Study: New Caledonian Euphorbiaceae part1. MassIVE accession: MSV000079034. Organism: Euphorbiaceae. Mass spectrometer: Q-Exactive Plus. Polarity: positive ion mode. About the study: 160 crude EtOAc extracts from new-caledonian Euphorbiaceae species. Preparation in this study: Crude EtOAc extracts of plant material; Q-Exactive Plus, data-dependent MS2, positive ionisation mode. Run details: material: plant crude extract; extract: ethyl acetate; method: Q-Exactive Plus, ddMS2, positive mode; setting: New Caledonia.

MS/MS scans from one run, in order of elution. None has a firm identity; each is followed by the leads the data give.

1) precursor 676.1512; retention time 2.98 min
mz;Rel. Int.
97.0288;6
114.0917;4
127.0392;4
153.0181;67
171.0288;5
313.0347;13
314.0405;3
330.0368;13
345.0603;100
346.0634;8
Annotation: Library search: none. No confident formula. Low-mass fragments fit 97.0288 C5H5O2+.

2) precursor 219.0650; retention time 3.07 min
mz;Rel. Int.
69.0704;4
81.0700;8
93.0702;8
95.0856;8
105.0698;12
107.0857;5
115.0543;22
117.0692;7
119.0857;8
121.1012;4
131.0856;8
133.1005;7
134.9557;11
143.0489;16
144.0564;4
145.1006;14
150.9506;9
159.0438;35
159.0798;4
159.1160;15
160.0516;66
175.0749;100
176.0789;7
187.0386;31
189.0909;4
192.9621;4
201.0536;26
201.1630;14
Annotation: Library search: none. No confident formula. Low-mass fragments fit 143.0489 C10H7O+, 131.0856 C10H11+, 115.0543 C9H7+, 105.0698 C8H9+, 93.0702 C7H9+, 81.0700 C6H9+.

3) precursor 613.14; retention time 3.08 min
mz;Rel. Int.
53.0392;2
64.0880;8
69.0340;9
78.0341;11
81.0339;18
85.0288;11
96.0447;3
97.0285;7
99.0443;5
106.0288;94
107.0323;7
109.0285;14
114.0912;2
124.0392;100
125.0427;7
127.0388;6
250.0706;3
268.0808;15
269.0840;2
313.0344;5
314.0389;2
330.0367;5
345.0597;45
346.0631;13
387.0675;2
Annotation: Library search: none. No confident formula. Low-mass fragments fit 127.0388 C6H7O3+, 124.0392 C6H6NO2+, 109.0285 C6H5O2+, 97.0285 C5H5O2+, 85.0288 C4H5O2+, 81.0339 C5H5O+, 78.0341 C5H4N+, 69.0340 C4H5O+.

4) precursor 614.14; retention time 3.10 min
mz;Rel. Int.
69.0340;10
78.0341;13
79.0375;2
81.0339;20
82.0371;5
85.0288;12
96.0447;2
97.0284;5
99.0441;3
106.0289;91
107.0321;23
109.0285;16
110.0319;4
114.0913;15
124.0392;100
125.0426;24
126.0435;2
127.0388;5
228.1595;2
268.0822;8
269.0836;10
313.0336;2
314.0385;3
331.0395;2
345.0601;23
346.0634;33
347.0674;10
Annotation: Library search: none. No confident formula. Low-mass fragments fit 124.0392 C6H6NO2+, 114.0913 C6H12NO+, 109.0285 C6H5O2+, 85.0288 C4H5O2+, 81.0339 C5H5O+, 78.0341 C5H4N+, 69.0340 C4H5O+.

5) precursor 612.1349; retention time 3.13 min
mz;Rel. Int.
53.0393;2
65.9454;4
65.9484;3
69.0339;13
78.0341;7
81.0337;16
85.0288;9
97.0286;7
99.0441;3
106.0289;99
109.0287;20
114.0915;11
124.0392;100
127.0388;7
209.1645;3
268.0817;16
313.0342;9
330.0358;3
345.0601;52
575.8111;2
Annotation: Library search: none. No confident formula. Low-mass fragments fit 127.0388 C6H7O3+, 124.0392 C6H6NO2+, 114.0915 C6H12NO+, 109.0287 C6H5O2+, 97.0286 C5H5O2+, 85.0288 C4H5O2+, 81.0337 C5H5O+, 78.0341 C5H4N+, 69.0339 C4H5O+.

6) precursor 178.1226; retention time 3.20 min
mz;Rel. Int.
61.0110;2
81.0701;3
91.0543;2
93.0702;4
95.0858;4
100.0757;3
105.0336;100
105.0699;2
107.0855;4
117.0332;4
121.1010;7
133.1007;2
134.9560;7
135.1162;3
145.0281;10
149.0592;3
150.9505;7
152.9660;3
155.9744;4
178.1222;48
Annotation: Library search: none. No confident formula.

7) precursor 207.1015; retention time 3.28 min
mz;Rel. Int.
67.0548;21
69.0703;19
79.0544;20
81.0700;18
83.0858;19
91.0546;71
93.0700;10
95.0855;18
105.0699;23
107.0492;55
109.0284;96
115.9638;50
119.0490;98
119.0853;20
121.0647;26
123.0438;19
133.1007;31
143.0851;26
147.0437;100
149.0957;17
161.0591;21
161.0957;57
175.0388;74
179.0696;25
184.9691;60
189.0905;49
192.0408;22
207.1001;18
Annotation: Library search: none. No confident formula. Low-mass fragments fit 123.0438 C7H7O2+, 121.0647 C8H9O+, 119.0853 C9H11+, 109.0284 C6H5O2+, 107.0492 C7H7O+, 105.0699 C8H9+, 95.0855 C7H11+, 93.0700 C7H9+, 91.0546 C7H7+, 83.0858 C6H11+, 81.0700 C6H9+, 79.0544 C6H7+, 69.0703 C5H9+, 67.0548 C5H7+.

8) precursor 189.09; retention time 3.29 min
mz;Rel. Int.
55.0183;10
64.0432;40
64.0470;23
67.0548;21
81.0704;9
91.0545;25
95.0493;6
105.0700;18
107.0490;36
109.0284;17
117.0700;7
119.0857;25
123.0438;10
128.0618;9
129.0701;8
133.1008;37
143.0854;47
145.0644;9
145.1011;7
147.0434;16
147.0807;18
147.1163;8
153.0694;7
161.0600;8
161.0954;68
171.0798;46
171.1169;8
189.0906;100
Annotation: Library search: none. No confident formula. Low-mass fragments fit 145.1011 C11H13+, 143.0854 C11H11+, 129.0701 C10H9+, 123.0438 C7H7O2+, 119.0857 C9H11+, 117.0700 C9H9+, 109.0284 C6H5O2+, 107.0490 C7H7O+, 105.0700 C8H9+, 95.0493 C6H7O+, 91.0545 C7H7+, 81.0704 C6H9+, 67.0548 C5H7+, 55.0183 C3H3O+.

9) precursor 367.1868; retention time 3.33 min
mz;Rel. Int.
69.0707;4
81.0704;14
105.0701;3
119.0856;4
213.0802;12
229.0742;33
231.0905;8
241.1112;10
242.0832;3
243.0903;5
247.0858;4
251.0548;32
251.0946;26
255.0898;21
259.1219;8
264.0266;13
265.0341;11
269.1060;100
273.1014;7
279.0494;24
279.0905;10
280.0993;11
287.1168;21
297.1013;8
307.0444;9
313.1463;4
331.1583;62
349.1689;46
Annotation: Probably not a sample metabolite as such: iron adduct ion, FeC18H35N2S+.

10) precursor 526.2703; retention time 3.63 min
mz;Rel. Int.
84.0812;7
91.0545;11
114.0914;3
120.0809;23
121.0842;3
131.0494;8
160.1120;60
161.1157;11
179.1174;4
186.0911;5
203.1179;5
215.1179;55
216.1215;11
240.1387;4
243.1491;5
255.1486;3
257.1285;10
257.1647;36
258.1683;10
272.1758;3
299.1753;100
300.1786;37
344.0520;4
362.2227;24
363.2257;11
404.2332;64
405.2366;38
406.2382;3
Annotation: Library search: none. No confident formula. Low-mass fragments fit 160.1120 C11H14N+, 120.0809 C8H10N+, 91.0545 C7H7+, 84.0812 C5H10N+.

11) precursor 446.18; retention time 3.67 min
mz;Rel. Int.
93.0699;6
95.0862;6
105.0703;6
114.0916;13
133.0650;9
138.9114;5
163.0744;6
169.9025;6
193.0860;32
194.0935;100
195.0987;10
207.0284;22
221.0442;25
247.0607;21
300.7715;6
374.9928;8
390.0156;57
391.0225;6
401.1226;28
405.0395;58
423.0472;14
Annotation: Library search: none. No confident formula. Low-mass fragments fit 114.0916 C6H12NO+, 105.0703 C8H9+, 95.0862 C7H11+, 93.0699 C7H9+.

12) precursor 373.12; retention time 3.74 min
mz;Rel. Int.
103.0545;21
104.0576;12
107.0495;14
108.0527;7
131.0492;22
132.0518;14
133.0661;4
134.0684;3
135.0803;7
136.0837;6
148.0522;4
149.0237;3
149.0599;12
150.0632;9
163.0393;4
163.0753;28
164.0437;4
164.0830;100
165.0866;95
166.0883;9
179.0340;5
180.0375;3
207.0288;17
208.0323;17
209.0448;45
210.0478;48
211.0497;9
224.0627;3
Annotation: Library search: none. No confident formula. Low-mass fragments fit 135.0803 C9H11O+, 107.0495 C7H7O+, 103.0545 C8H7+.

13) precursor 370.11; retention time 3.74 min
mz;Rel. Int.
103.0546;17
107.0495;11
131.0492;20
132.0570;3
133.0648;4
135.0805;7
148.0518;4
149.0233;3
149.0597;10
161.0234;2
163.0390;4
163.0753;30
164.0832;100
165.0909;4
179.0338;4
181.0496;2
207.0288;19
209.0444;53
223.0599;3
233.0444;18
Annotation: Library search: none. No confident formula. Low-mass fragments fit 135.0805 C9H11O+, 107.0495 C7H7O+, 103.0546 C8H7+.

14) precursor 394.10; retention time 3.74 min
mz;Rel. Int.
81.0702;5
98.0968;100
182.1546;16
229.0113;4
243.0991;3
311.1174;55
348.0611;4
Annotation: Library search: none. No confident formula. Low-mass fragments fit 98.0968 C6H12N+.

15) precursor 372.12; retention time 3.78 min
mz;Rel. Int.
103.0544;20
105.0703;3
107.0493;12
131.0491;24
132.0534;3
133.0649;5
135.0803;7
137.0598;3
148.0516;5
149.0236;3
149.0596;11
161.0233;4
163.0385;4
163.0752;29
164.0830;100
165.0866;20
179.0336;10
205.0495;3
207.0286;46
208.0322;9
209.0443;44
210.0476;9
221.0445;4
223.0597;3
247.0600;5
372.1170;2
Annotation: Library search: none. No confident formula. Low-mass fragments fit 135.0803 C9H11O+, 107.0493 C7H7O+, 103.0544 C8H7+.

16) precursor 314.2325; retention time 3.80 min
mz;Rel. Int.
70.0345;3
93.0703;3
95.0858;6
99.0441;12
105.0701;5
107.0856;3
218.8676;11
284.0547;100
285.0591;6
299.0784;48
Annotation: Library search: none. No confident formula. Low-mass fragments fit 99.0441 C5H7O2+, 95.0858 C7H11+.

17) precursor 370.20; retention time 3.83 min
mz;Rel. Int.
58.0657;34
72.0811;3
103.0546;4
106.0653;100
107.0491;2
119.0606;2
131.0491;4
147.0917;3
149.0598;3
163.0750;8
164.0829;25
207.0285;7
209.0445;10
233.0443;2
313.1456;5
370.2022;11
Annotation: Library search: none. No confident formula. Low-mass fragments fit 106.0653 C7H8N+, 58.0657 C3H8N+.

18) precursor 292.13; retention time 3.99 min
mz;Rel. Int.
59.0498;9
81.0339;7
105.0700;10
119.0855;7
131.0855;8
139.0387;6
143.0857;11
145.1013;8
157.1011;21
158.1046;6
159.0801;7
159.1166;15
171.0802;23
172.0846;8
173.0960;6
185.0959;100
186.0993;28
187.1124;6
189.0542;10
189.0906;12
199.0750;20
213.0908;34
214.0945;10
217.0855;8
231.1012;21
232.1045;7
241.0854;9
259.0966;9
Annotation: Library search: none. No confident formula. Low-mass fragments fit 159.1166 C12H15+, 157.1011 C12H13+, 145.1013 C11H13+, 143.0857 C11H11+, 131.0855 C10H11+, 119.0855 C9H11+, 105.0700 C8H9+, 81.0339 C5H5O+, 59.0498 C3H7O+.

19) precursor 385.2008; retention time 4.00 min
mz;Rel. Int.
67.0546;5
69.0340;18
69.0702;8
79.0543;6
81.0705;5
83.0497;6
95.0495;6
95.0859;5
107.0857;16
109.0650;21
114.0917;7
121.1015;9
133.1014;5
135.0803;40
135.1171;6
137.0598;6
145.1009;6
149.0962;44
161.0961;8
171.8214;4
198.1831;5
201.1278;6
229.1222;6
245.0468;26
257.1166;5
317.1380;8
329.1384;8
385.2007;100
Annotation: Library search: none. No confident formula. Low-mass fragments fit 149.0962 C10H13O+, 145.1009 C11H13+, 135.0803 C9H11O+, 114.0917 C6H12NO+, 109.0650 C7H9O+, 107.0857 C8H11+, 95.0859 C7H11+, 95.0495 C6H7O+, 83.0497 C5H7O+, 81.0705 C6H9+, 79.0543 C6H7+, 69.0702 C5H9+, 69.0340 C4H5O+, 67.0546 C5H7+.
